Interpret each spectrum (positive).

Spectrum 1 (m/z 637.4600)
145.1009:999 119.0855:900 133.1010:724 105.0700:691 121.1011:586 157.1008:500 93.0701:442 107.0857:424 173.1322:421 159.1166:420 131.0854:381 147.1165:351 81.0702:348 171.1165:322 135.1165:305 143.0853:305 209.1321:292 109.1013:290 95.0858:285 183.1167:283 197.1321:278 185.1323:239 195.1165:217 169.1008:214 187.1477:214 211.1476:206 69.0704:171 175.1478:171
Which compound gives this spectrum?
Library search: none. No formula scored well. Fragments with one fitting formula: 157.1008 C12H13+, 119.0855 C9H11+, 107.0857 C8H11+, 105.0700 C8H9+, 93.0701 C7H9+. Retention 576 s.

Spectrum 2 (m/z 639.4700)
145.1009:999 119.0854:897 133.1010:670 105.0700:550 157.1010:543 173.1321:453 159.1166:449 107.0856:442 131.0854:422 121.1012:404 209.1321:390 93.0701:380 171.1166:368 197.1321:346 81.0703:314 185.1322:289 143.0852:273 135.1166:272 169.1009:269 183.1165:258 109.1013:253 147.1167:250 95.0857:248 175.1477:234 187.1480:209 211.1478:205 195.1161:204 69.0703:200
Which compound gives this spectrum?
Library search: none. No formula scored well. Fragments with one fitting formula: 173.1321 C13H17+, 157.1010 C12H13+, 119.0854 C9H11+, 107.0856 C8H11+, 105.0700 C8H9+. Retention 577 s.

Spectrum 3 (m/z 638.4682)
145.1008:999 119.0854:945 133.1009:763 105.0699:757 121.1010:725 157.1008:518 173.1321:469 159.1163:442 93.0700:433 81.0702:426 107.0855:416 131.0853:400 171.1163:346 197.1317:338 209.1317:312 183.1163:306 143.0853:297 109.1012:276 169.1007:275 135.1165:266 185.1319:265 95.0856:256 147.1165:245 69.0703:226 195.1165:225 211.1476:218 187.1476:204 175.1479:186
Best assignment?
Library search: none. No formula scored well. Fragments with one fitting formula: 173.1321 C13H17+, 157.1008 C12H13+, 119.0854 C9H11+, 105.0699 C8H9+, 93.0700 C7H9+. Retention 579 s.

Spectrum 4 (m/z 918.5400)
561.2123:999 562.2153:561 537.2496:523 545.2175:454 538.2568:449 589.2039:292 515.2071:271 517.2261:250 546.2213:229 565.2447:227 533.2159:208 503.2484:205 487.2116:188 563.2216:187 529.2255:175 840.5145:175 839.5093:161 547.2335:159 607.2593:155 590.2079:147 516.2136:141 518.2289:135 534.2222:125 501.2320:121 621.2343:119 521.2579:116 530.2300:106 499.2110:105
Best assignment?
C55H73N4O8+; most likely C55H72N4O8 as [M+H]+. No structure assigned. The selected precursor is its M+1 isotope peak. (p = 0.71). Retention 583 s.

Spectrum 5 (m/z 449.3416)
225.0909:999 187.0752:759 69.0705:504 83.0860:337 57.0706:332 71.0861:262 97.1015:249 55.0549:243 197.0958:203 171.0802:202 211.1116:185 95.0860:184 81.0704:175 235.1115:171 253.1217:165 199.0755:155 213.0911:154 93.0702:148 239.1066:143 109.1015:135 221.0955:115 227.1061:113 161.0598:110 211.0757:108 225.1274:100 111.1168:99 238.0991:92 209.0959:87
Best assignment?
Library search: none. No formula scored well. Fragments with one fitting formula: 97.1015 C7H13+, 83.0860 C6H11+, 71.0861 C5H11+, 69.0705 C5H9+, 57.0706 C4H9+. Retention 603 s.

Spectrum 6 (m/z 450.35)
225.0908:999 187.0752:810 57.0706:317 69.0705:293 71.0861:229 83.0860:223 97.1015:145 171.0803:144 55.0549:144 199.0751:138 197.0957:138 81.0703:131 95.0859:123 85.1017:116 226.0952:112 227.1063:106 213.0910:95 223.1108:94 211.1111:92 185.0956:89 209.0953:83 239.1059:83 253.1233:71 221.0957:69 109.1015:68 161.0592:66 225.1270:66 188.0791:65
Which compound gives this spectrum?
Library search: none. No formula scored well. Fragments with one fitting formula: 97.1015 C7H13+, 83.0860 C6H11+, 71.0861 C5H11+, 69.0705 C5H9+, 57.0706 C4H9+. Retention 605 s.

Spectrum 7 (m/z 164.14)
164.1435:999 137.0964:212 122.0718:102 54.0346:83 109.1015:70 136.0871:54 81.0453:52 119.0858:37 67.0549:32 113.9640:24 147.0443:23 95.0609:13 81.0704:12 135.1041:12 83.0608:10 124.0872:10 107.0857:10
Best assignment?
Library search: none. No formula scored well. Retention 606 s.

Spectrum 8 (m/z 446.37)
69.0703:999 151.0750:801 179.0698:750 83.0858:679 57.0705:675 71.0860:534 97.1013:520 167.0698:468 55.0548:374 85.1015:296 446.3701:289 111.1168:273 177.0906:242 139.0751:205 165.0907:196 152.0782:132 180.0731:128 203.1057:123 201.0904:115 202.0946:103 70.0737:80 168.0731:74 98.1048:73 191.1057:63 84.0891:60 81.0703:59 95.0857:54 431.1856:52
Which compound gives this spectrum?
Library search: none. No formula scored well. Fragments with one fitting formula: 97.1013 C7H13+, 83.0858 C6H11+, 71.0860 C5H11+, 69.0703 C5H9+, 57.0705 C4H9+. Retention 610 s.

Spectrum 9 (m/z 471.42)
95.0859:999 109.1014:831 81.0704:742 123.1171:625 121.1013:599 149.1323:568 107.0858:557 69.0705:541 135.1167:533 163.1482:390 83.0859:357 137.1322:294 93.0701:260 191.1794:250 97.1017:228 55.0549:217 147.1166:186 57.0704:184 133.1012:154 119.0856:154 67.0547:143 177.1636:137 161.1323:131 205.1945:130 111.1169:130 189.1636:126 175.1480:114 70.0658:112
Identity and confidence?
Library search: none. No formula scored well. Fragments with one fitting formula: 149.1323 C11H17+, 109.1014 C8H13+, 107.0858 C8H11+, 95.0859 C7H11+, 81.0704 C6H9+. Retention 612 s.

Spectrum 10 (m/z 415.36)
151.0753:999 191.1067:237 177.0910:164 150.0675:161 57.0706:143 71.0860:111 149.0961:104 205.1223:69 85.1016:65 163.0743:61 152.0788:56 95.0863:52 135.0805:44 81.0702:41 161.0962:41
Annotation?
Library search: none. No formula scored well. Fragments with one fitting formula: 95.0863 C7H11+, 85.1016 C6H13+, 71.0860 C5H11+, 57.0706 C4H9+. Retention 614 s.

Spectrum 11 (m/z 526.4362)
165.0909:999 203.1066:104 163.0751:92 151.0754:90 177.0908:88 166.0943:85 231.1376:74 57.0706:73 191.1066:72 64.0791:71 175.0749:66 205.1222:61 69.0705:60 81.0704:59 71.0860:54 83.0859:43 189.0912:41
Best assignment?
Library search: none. No formula scored well. Fragments with one fitting formula: 81.0704 C6H9+, 71.0860 C5H11+, 69.0705 C5H9+, 57.0706 C4H9+. Retention 615 s.

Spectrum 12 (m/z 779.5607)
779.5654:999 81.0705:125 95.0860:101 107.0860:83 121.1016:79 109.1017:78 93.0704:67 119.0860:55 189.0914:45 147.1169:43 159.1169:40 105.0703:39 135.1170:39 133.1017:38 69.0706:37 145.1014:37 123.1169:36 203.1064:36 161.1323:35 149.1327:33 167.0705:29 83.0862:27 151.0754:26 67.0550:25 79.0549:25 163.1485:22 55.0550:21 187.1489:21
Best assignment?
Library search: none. No formula scored well. Fragments with one fitting formula: 109.1017 C8H13+, 107.0860 C8H11+, 95.0860 C7H11+, 93.0704 C7H9+, 81.0705 C6H9+. Retention 616 s.

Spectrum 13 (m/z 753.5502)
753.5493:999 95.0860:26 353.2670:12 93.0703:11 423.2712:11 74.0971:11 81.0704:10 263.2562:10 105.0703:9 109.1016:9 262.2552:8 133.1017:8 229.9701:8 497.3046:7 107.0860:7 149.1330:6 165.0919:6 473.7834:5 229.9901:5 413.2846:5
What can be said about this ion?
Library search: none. No formula scored well. Fragments with one fitting formula: 105.0703 C8H9+, 95.0860 C7H11+, 93.0703 C7H9+, 81.0704 C6H9+, 74.0971 C4H12N+. Retention 616 s.

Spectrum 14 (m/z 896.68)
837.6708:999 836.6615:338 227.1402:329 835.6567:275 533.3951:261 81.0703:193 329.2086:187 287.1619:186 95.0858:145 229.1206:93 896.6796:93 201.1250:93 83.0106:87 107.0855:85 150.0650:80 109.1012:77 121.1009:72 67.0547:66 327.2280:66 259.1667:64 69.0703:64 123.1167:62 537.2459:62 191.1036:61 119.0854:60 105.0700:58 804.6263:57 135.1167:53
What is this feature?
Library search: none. No formula scored well. Fragments with one fitting formula: 109.1012 C8H13+, 107.0855 C8H11+, 95.0858 C7H11+, 81.0703 C6H9+, 67.0547 C5H7+. Retention 618 s.

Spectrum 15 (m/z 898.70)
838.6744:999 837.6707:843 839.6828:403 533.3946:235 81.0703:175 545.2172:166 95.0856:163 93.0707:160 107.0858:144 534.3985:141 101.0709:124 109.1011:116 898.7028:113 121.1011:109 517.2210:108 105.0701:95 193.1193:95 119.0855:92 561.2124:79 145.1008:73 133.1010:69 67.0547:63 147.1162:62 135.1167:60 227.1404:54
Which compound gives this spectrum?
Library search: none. No formula scored well. Fragments with one fitting formula: 107.0858 C8H11+, 101.0709 C4H9N2O+, 95.0856 C7H11+, 93.0707 C7H9+, 81.0703 C6H9+. Retention 620 s.

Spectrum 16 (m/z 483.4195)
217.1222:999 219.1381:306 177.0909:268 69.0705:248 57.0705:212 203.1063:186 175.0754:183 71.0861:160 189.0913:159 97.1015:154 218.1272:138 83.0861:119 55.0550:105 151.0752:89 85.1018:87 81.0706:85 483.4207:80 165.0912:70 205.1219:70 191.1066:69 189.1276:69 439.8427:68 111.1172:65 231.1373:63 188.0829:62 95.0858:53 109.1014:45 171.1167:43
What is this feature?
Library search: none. No formula scored well. Fragments with one fitting formula: 97.1015 C7H13+, 83.0861 C6H11+, 71.0861 C5H11+, 69.0705 C5H9+, 57.0705 C4H9+. Retention 623 s.

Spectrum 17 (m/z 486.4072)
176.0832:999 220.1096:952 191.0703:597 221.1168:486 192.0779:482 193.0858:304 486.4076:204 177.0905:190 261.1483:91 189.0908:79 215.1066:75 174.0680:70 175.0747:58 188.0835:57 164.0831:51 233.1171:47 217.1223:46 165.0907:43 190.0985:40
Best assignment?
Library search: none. No formula scored well. Retention 625 s.

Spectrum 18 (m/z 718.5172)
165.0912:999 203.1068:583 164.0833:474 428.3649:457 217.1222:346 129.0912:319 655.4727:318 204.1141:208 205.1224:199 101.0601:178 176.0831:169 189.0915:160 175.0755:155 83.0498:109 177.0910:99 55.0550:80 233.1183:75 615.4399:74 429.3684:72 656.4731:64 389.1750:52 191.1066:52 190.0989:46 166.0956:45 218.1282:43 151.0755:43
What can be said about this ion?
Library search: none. No formula scored well. Fragments with one fitting formula: 101.0601 C5H9O2+, 83.0498 C5H7O+, 55.0550 C4H7+. Retention 629 s.

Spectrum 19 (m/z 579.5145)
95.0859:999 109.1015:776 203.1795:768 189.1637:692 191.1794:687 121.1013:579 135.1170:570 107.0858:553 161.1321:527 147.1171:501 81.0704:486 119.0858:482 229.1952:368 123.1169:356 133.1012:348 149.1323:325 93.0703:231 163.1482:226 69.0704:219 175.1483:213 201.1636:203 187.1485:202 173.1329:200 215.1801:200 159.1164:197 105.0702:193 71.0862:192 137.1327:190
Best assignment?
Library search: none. No formula scored well. Fragments with one fitting formula: 161.1321 C12H17+, 109.1015 C8H13+, 107.0858 C8H11+, 95.0859 C7H11+, 81.0704 C6H9+. Retention 638 s.

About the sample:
Sample origin: Euphorbiaceae
Mass spectrometer: Q-Exactive Plus
Preparation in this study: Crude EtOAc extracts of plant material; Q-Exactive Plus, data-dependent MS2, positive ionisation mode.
Sample metadata: setting: New Caledonia; extract: ethyl acetate; method: Q-Exactive Plus, ddMS2, positive mode; material: plant crude extract
Data set: New Caledonian Euphorbiaceae part1
